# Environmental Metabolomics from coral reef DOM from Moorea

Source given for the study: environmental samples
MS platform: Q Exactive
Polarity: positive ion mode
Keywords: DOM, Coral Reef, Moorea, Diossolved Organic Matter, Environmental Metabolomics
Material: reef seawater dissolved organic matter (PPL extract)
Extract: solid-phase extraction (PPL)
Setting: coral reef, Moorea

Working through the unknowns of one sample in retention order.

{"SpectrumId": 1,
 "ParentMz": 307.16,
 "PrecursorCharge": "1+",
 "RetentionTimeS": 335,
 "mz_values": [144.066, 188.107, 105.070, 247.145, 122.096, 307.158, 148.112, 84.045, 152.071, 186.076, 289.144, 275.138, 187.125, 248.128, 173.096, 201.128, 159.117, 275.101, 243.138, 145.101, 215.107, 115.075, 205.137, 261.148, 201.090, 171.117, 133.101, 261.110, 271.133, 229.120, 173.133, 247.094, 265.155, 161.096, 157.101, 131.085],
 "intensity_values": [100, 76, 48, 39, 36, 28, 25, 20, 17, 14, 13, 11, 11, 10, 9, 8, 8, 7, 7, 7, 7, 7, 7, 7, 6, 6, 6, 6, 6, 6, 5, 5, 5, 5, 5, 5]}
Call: Low-mass fragments fit 148.112 C10H14N+, 144.066 C6H10NO3+, 122.096 C8H12N+, 105.070 C8H9+, 84.045 C4H6NO+.

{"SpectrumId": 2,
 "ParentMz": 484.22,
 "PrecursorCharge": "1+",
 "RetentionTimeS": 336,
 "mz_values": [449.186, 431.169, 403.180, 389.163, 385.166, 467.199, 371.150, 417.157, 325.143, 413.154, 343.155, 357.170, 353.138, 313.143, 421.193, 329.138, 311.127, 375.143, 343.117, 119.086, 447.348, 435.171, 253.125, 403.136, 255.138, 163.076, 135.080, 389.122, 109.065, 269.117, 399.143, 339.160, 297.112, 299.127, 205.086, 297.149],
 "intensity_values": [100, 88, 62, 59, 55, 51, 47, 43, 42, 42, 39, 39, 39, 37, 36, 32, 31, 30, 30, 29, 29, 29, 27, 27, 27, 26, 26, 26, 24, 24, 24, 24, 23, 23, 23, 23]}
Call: Low-mass fragments fit 135.080 C9H11O+, 119.086 C9H11+, 109.065 C7H9O+.

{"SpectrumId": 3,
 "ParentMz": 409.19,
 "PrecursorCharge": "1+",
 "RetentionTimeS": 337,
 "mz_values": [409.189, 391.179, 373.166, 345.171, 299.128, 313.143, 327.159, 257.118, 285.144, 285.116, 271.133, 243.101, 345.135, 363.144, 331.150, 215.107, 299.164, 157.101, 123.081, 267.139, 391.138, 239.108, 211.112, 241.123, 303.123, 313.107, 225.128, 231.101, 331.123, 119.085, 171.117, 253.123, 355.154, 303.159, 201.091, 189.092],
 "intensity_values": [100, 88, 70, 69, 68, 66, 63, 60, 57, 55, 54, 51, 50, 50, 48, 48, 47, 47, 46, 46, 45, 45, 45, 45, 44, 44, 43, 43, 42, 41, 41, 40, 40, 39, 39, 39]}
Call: Reads as calcium adduct ion (CaC17H36NO5Cl+). A better scan would help confirm this. Confidence 0.79.

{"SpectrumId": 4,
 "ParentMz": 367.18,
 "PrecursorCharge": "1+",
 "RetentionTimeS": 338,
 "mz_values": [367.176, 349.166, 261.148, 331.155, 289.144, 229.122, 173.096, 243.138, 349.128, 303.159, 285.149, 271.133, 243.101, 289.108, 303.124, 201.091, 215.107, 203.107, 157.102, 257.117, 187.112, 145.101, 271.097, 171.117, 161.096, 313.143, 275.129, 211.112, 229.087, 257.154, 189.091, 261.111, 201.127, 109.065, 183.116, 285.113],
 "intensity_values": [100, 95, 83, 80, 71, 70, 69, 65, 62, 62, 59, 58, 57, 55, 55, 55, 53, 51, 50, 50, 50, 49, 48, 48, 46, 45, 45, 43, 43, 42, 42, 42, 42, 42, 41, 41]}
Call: Reads as calcium adduct ion (CaC18H31O5+). Confidence 0.51.

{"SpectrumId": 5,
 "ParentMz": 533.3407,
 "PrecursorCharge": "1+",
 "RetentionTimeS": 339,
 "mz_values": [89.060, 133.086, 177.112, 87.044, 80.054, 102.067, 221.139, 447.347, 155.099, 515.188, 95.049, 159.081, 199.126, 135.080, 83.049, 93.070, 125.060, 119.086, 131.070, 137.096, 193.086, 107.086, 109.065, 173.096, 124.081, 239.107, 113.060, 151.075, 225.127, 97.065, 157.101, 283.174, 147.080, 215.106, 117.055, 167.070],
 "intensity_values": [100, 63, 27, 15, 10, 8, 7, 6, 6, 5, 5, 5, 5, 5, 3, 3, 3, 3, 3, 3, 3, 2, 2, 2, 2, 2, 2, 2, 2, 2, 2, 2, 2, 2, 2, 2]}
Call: Low-mass fragments fit 133.086 C6H13O3+, 95.049 C6H7O+, 89.060 C4H9O2+, 87.044 C4H7O2+.

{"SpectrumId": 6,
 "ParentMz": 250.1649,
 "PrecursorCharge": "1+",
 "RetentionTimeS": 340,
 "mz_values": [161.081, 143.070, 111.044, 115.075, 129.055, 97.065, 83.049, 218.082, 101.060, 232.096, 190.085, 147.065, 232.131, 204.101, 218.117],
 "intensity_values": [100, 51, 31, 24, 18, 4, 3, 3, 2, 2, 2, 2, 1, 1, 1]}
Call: Low-mass fragments fit 161.081 C7H13O4+, 115.075 C6H11O2+.

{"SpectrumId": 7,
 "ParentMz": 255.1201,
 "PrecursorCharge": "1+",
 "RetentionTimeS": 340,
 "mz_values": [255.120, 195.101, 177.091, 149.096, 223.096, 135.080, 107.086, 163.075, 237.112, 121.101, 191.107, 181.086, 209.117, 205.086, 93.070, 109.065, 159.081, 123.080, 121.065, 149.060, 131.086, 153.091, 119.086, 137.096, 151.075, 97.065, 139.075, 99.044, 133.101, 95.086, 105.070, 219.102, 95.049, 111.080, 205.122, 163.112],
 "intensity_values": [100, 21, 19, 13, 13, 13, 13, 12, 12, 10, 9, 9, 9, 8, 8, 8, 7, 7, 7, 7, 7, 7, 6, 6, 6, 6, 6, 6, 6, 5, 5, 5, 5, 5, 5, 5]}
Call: Low-mass fragments fit 131.086 C10H11+, 119.086 C9H11+, 111.080 C7H11O+, 105.070 C8H9+, 99.044 C5H7O2+, 97.065 C6H9O+, 95.086 C7H11+, 93.070 C7H9+.

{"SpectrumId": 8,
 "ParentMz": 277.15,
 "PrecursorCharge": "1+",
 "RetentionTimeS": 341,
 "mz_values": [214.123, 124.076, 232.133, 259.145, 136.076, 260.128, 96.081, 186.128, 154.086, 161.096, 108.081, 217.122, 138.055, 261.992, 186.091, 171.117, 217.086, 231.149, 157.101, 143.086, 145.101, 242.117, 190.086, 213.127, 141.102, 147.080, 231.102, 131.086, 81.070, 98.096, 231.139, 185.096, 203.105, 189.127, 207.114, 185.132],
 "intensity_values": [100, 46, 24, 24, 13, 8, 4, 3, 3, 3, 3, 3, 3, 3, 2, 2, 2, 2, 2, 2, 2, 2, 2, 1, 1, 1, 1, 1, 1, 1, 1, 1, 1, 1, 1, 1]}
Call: Unassigned.

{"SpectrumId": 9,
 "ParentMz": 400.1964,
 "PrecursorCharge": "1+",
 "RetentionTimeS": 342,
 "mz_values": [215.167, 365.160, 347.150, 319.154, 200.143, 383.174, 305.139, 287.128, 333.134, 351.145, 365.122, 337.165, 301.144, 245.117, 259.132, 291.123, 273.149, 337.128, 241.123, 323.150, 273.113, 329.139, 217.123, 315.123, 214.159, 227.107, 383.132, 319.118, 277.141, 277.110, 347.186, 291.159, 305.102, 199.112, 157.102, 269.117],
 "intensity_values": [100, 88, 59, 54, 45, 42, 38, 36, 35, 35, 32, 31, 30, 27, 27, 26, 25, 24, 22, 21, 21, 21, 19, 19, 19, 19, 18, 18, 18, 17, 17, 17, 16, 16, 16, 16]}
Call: Low-mass fragments fit 157.102 C12H13+.

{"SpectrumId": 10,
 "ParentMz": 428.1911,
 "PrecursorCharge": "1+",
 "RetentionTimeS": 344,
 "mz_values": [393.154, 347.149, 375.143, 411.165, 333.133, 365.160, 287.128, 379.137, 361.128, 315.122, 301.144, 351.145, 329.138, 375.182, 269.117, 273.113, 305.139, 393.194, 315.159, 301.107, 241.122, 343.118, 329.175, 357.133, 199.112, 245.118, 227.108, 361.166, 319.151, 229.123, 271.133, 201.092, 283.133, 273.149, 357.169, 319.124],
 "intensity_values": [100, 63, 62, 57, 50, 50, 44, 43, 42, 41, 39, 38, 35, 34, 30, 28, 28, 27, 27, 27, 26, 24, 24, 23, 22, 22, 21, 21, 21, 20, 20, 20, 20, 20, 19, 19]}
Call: Not annotated.

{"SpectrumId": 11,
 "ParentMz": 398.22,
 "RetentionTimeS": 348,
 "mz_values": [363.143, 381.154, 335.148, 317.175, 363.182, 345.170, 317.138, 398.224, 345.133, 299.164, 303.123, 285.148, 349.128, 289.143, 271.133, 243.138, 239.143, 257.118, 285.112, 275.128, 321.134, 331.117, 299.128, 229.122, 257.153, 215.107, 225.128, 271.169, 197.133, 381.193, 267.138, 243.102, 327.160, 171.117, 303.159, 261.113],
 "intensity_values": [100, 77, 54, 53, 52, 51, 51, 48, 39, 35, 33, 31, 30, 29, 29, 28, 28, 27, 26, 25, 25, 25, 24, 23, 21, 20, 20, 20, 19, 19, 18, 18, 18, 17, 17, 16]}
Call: Low-mass fragments fit 171.117 C13H15+.

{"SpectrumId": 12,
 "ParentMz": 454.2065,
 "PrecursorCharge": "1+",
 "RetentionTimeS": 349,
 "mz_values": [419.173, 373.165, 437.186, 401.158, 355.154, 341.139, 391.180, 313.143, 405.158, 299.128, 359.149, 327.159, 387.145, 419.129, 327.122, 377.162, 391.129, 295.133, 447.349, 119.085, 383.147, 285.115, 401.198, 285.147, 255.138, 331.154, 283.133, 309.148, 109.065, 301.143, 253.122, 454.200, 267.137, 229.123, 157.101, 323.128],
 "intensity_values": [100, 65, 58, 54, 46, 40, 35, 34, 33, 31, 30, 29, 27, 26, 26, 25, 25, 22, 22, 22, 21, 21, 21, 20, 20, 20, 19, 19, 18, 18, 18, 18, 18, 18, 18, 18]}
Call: Low-mass fragments fit 157.101 C12H13+, 119.085 C9H11+, 109.065 C7H9O+.

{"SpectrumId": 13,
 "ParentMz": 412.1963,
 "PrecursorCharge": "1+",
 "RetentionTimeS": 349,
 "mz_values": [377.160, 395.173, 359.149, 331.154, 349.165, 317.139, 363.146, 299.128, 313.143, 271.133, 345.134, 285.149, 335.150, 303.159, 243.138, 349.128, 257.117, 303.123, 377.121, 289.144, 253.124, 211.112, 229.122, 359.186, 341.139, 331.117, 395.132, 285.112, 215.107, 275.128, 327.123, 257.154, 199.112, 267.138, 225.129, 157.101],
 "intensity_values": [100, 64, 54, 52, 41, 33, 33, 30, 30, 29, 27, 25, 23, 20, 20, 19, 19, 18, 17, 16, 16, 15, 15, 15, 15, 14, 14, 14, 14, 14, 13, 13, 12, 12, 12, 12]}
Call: Low-mass fragments fit 157.101 C12H13+.

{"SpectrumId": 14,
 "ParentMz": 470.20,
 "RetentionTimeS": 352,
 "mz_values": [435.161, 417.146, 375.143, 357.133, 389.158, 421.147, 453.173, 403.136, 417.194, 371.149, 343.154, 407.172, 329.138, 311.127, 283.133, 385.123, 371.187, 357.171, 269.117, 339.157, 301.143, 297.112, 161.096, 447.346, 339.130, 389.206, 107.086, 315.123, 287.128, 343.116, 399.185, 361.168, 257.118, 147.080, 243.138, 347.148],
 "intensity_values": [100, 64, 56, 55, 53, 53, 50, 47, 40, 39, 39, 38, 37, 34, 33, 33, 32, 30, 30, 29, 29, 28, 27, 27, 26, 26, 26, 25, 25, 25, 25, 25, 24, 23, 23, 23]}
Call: Low-mass fragments fit 147.080 C10H11O+, 107.086 C8H11+.

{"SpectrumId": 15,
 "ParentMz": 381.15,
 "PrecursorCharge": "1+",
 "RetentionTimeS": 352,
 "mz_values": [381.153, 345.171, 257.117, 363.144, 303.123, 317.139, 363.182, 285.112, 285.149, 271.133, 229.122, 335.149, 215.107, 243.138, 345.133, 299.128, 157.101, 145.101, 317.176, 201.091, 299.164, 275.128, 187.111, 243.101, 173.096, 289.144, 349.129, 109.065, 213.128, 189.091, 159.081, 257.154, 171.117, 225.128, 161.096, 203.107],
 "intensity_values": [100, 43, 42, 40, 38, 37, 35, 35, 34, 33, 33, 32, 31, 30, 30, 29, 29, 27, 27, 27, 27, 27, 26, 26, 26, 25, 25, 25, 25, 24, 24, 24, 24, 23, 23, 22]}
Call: Reads as calcium adduct ion (CaC14H31NO6S+). Confidence 0.60.

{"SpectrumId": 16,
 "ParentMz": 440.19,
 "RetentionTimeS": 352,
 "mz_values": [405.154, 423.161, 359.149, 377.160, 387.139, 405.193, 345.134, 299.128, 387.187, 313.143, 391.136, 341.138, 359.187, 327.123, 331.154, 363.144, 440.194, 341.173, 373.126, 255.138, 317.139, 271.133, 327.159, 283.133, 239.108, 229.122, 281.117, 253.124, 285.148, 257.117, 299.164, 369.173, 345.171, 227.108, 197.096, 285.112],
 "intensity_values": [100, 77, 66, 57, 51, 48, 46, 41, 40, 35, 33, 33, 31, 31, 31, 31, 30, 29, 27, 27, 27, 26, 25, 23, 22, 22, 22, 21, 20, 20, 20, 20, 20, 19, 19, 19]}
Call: No annotation.
